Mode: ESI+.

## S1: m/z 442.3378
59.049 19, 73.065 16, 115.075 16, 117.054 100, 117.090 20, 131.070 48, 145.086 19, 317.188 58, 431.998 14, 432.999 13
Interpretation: Likely PPG (7), CC(O)COC(C)COC(C)COC(C)COC(C)COC(C)COC(C)CO (C21H44O8, [M+NH4]+). Class: Organooxygen compounds. A better scan would help confirm this. Retention time: 386 s.
Ranked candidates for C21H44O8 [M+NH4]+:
  PPG (7), CC(O)COC(C)COC(C)COC(C)COC(C)COC(C)COC(C)CO 81%
  none of these 19%
Annotated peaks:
  59.049: C3H7O+
  73.065: C4H9O+
  115.075: C6H11O2+
  117.054: C5H9O3+
  117.090: C6H13O2+
  131.070: C6H11O3+
  145.086: C7H13O3+

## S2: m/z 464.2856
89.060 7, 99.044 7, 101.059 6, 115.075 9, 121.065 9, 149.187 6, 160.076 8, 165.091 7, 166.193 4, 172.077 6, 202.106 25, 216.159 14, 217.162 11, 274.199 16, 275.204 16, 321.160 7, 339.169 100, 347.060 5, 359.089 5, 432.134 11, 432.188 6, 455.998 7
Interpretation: The ion is C22H42NO9+. A better scan would help confirm this. Retention time: 368 s.

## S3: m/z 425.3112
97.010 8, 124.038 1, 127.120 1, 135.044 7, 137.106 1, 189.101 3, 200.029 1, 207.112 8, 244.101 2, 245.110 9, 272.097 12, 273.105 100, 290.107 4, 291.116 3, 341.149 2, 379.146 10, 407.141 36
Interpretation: Ion formula probably C21H45O8+. A better scan would help confirm this. Retention time: 385 s.

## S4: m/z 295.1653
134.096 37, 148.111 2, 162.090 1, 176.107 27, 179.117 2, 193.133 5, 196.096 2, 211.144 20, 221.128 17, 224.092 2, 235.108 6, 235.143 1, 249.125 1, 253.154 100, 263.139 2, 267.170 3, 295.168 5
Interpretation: Ion formula probably C15H23N2O4+. Retention time: 336 s.
Annotated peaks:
  134.096: C9H12N+
  176.107: C11H14NO+
  193.133: C11H17N2O+
  211.144: C11H19N2O2+
  221.128: C12H17N2O2+
  253.154: C13H21N2O3+

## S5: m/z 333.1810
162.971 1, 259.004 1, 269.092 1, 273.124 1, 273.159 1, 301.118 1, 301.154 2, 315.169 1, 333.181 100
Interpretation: Ion C18H25N2O4+, likely [M+H]+ of C18H24N2O4; structure open. Retention time: 359 s.

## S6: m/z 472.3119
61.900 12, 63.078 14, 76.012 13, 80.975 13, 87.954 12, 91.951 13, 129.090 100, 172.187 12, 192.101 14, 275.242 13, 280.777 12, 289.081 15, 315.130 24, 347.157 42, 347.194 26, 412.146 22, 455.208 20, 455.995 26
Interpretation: The ion is C21H46NO10+. A better scan would help confirm this. Retention time: 364 s.

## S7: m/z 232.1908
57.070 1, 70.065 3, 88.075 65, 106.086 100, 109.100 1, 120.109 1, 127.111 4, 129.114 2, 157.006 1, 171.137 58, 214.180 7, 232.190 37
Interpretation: Likely N,N-bis(2-hydroxyethyl)octanamide, CCCCCCCC(=O)N(CCO)CCO (C12H25NO3, [M+H]+). Class: Fatty Acyls. Retention time: 343 s.
Ranked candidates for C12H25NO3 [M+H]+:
  N,N-bis(2-hydroxyethyl)octanamide, CCCCCCCC(=O)N(CCO)CCO 78%
  none of these 22%
Annotated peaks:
  88.075: C4H10NO+
  106.086: C4H12NO2+ (piece *N(CCO)CCO)
  171.137: C10H19O2+
  214.180: C12H24NO2+
  232.190: precursor

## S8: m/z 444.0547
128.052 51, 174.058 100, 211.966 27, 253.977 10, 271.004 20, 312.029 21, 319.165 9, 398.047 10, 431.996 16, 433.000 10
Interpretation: Likely Cc1onc(-c2c(Cl)cccc2Cl)c1C(=O)NCC1NC(C(=O)O)C(C)(C)S1 (C18H19Cl2N3O4S, [M+H]+). Class: Carboxylic acids and derivatives. Retention time: 400 s.
Ranked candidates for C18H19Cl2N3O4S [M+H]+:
  Cc1onc(-c2c(Cl)cccc2Cl)c1C(=O)NCC1NC(C(=O)O)C(C)(C)S1 73%
  none of these 27%
Annotated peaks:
  128.052: C6H10NS+
  174.058: C7H12NO2S+ (piece *CC1NC(C(=O)O)C(C)(C)S1)
  211.966: C9H4Cl2NO+
  253.977: C9H5ClN3O2S+
  271.004: C11H10ClNO3S+•
  312.029: C13H12Cl2N3O2+
  398.047: C17H18Cl2N3O2S+

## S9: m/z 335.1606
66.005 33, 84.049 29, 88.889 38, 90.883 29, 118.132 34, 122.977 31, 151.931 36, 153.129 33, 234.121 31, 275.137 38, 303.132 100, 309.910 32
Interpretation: Ion C17H23N2O5+, likely [M+H]+ of C17H22N2O5; structure open. Retention time: 353 s.

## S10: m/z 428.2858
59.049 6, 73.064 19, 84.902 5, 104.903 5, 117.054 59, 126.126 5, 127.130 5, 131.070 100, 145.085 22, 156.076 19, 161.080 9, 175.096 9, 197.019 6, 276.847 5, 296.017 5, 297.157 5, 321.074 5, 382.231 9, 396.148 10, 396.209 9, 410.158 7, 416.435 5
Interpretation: Ion formula probably C19H42NO9+. Retention time: 342 s.
Annotated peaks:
  59.049: C3H7O+
  73.064: C4H9O+
  117.054: C5H9O3+
  131.070: C6H11O3+
  145.085: C7H13O3+
  161.080: C7H13O4+
  175.096: C8H15O4+

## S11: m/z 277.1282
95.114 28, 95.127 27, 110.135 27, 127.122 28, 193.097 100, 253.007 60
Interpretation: The ion is C12H21O7+. A better scan would help confirm this. Retention time: 363 s.

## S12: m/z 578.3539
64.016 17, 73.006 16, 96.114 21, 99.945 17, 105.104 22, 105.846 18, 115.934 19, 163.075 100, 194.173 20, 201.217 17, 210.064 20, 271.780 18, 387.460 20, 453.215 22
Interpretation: Ion formula probably C28H52NO11+. This ion alone may not settle the call. Retention time: 379 s.

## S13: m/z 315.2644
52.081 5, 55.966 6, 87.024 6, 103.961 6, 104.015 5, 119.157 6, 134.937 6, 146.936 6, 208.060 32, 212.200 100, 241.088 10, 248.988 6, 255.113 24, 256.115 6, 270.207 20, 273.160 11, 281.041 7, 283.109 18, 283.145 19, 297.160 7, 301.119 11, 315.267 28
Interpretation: Ion formula probably C17H35N2O3+. A better scan would help confirm this. Retention time: 395 s.

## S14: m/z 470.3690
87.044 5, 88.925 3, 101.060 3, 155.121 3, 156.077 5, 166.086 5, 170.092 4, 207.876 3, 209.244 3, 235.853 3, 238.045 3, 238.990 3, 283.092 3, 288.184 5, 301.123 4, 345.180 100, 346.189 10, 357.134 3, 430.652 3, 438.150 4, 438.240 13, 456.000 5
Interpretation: The ion is C23H52NO8+. A better scan would help confirm this. Retention time: 390 s.

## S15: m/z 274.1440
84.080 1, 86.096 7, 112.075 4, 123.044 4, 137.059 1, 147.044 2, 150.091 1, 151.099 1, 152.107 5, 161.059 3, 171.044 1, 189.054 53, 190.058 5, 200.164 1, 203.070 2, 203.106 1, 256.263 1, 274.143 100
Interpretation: [M+H]+ of C16H19NO3; best candidate, uncertain: O=C(C=CC=Cc1ccc(O)c(O)c1)N1CCCCC1. Retention time: 395 s.
Ranked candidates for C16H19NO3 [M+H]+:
  O=C(C=CC=Cc1ccc(O)c(O)c1)N1CCCCC1 66%
  none of these 34%
Annotated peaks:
  86.096: C5H12N+
  112.075: C6H10NO+
  123.044: C7H7O2+
  152.107: C9H14NO+
  161.059: C10H9O2+
  189.054: C11H9O3+
  274.143: precursor

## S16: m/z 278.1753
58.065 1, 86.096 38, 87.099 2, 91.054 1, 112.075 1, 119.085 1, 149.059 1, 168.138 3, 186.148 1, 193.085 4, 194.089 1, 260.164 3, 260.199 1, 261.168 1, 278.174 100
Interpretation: Likely O=C(CCCCc1ccc(O)c(O)c1)N1CCCCC1 (C16H23NO3, [M+H]+). Class: Piperidines. Retention time: 364 s.
Ranked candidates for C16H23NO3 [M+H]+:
  O=C(CCCCc1ccc(O)c(O)c1)N1CCCCC1 79%
  none of these 21%
Annotated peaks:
  86.096: C5H12N+ (piece *N1CCCCC1)
  168.138: C10H18NO+ (piece *CCCCC(=O)N1CCCCC1)
  193.085: C11H13O3+ (piece *C(=O)CCCCc1ccc(O)c(O)c1)
  260.164: C16H22NO2+
  278.174: precursor

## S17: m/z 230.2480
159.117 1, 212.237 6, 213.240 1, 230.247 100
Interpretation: Ion C14H32NO+, likely [M+H]+ of C14H31NO; structure open. Retention time: 390 s.
Ranked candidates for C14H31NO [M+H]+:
  12-(dimethylamino)dodecan-6-ol, CCCCCC(O)CCCCCCN(C)C 28%
  12-(dimethylamino)dodecan-2-ol, CC(O)CCCCCCCCCCN(C)C 11%
  none of these 61%
Annotated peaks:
  212.237: C14H30N+
  230.247: precursor

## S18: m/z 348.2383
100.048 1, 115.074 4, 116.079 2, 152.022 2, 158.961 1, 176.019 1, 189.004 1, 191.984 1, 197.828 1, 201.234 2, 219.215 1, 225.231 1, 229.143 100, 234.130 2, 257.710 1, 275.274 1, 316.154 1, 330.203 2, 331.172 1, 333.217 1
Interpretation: Ion formula probably C17H34NO6+. This ion alone may not settle the call. Retention time: 348 s.
Annotated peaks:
  115.074: C6H11O2+
  229.143: C12H21O4+

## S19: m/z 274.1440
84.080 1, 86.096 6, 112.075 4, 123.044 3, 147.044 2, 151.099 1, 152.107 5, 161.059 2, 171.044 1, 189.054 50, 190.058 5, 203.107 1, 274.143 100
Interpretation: [M+H]+ of C16H19NO3; best candidate, uncertain: O=C(C=CC=Cc1ccc(O)c(O)c1)N1CCCCC1. Class: Piperidines. Retention time: 360 s.
Ranked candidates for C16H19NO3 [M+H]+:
  O=C(C=CC=Cc1ccc(O)c(O)c1)N1CCCCC1 66%
  none of these 34%
Annotated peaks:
  86.096: C5H12N+
  112.075: C6H10NO+
  123.044: C7H7O2+
  152.107: C9H14NO+
  161.059: C10H9O2+
  189.054: C11H9O3+
  274.143: precursor

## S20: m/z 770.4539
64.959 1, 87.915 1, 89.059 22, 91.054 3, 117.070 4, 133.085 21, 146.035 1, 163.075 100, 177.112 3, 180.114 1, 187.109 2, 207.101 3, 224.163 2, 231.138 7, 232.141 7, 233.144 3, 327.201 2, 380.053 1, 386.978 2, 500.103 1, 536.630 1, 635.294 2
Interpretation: Ion formula probably C34H69NNaO16+. This ion alone may not settle the call. Retention time: 401 s.
Annotated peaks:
  89.059: C4H9O2+
  133.085: C6H13O3+
  163.075: C10H11O2+

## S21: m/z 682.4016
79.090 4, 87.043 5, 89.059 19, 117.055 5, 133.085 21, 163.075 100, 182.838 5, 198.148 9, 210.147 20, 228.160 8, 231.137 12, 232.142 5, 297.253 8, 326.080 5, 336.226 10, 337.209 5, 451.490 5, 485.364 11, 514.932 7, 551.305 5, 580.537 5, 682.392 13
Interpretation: Ion formula probably C32H60NO14+. Retention time: 394 s.
Ranked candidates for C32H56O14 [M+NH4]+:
  CC(C)(C)OC(=O)COCCOCCOCCOCCOCCOc1ccc(OCCOCCOCCOCCOCCO)cc1 12%
  none of these 88%
Annotated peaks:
  87.043: C4H7O2+
  89.059: C4H9O2+
  117.055: C5H9O3+
  133.085: C6H13O3+
  163.075: C10H11O2+
  198.148: C11H20NO2+
  210.147: C12H20NO2+
  231.137: C15H19O2+
  551.305: C26H47O12+
  682.392: precursor

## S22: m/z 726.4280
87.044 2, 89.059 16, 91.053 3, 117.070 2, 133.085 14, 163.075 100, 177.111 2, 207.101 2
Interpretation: Ion formula probably C32H65NNaO15+. This ion alone may not settle the call. Retention time: 397 s.
Annotated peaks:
  89.059: C4H9O2+
  133.085: C6H13O3+
  163.075: C10H11O2+

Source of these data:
Source given for the study: environmental samples
Acquired on: LTQ Orbitrap Elite
Study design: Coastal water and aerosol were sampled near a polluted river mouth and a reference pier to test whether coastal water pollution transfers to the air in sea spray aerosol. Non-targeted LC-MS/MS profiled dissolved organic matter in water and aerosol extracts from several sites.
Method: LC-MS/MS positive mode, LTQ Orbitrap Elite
Site: Tijuana River
Material: seawater or river water
Extract: PPL solid-phase extraction
Latitude and longitude as deposited: 32.55 N, 117.08 W
Setting: river water (Tijuana River)
Data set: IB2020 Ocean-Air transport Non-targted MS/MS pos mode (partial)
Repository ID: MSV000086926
